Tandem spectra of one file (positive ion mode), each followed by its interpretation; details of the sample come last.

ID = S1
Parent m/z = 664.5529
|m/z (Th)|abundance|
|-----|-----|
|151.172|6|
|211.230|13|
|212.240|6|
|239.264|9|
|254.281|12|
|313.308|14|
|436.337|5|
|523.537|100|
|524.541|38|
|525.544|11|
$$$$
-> Candidate ion formulas, none certain: C40H74NO6+ 0.30. Losses from the precursor: C2H8NO4P to 523.537. Observed at 11.3 min.

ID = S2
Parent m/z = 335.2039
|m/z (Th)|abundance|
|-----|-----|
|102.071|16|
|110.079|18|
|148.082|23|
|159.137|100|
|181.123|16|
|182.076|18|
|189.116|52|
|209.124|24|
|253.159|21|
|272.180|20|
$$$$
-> No confident match or formula. Observed at 3.3 min.

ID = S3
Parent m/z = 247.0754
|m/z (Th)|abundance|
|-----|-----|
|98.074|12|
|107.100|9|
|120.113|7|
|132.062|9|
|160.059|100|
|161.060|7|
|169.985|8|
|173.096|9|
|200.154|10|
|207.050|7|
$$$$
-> Unknown. Observed at 9.6 min.

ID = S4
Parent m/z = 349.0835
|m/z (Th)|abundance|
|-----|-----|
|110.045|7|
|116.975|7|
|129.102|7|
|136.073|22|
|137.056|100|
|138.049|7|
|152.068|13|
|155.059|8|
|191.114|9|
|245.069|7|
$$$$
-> Candidate ion formulas, none certain: C16H17N2O5S+ 0.08. Observed at 18.5 min.

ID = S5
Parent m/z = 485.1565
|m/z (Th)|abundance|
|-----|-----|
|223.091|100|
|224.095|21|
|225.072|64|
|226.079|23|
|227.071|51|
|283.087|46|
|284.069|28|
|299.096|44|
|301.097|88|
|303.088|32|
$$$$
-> Candidate ion formulas, none certain: C24H25N2O9+ 0.10. Observed at 11.6 min.

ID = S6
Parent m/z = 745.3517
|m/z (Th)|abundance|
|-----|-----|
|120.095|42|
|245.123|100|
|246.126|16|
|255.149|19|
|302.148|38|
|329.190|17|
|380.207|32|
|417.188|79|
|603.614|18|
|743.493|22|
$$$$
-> Not annotated. Observed at 10.2 min.

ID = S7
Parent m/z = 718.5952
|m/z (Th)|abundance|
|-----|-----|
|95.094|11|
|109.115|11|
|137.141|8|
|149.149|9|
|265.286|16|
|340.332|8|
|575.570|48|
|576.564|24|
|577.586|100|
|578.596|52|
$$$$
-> Candidate ion formulas, none certain: C44H80NO6+ 0.10. Observed at 12.7 min.

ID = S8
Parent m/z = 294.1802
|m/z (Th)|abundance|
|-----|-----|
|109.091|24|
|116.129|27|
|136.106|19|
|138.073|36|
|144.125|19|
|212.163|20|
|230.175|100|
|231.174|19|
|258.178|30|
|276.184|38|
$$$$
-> Unknown. Observed at 4.0 min.

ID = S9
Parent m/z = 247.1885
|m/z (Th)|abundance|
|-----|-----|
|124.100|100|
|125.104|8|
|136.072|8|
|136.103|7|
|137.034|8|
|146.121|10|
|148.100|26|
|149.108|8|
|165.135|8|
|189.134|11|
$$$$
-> The ion at 124.100 would be the monomer if this is a proton-bound dimer. Observed at 14.1 min.

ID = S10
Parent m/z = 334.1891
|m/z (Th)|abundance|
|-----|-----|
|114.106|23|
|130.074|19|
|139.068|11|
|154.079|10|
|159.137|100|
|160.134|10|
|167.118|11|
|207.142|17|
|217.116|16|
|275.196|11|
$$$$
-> No confident match or formula. Observed at 3.1 min.

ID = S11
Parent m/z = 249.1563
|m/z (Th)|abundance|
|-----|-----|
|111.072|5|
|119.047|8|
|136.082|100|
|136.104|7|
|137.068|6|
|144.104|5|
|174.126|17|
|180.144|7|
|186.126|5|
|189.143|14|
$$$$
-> Losses from the precursor: C2H5NO2 to 174.126. Low-mass fragments fit 144.104 C7H14NO2+. Observed at 7.3 min.

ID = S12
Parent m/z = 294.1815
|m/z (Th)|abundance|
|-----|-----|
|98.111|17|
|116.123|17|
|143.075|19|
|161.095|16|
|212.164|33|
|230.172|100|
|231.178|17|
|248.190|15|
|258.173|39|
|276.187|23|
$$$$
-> No confident match or formula. Observed at 5.2 min.

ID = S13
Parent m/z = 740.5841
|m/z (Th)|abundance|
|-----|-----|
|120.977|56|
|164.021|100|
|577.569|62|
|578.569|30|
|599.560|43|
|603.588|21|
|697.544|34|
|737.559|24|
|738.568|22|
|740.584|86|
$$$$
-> Losses from the precursor: C2H8NO4P to 599.560. Observed at 20.4 min.

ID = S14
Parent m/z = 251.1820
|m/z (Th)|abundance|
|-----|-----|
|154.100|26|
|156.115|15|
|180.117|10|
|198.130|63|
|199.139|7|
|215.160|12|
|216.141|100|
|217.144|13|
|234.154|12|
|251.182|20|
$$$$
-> Losses from the precursor: NH3 to 234.154, 2 H2O to 215.160. Observed at 1.2 min.

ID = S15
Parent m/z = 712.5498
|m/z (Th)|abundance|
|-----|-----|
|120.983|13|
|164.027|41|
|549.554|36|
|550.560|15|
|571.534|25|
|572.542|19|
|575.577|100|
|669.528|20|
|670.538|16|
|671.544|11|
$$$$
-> Losses from the precursor: C2H2O to 670.538, C2H8NO4P to 571.534. Observed at 11.9 min.

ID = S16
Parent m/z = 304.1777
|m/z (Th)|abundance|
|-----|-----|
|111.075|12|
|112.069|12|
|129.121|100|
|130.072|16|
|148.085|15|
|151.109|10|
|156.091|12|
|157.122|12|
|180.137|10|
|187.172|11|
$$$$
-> No annotation. Observed at 3.3 min.

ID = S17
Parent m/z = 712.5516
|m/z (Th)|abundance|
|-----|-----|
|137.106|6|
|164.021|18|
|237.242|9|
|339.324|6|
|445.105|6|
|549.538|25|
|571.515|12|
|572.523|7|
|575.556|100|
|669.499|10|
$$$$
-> Candidate ion formulas, none certain: C44H74NO6+ 0.32. Observed at 18.9 min.

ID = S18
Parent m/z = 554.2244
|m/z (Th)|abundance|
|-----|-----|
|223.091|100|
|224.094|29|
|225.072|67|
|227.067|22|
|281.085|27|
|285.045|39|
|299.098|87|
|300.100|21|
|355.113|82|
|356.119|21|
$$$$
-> Reads as siloxane background ion. A better scan would help confirm this. (p = 0.60). Observed at 12.0 min.

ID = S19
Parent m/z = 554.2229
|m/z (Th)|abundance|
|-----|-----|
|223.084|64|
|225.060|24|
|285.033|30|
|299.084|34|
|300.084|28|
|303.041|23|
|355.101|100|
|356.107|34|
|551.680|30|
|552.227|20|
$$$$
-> Reads as siloxane background ion. A better scan would help confirm this. (p = 0.77). Observed at 20.0 min.

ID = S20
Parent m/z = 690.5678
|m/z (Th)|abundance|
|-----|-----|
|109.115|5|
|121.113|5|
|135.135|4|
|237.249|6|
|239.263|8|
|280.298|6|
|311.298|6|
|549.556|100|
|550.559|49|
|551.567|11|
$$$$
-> Candidate ion formulas, none certain: C42H76NO6+ 0.40. Observed at 11.0 min.

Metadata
Organism listed for the study: Colostethus panamansis
Mass spectrometer: maXis
Medium: R2A broth
Extract: ethyl acetate
Setting: dorsal skin
Data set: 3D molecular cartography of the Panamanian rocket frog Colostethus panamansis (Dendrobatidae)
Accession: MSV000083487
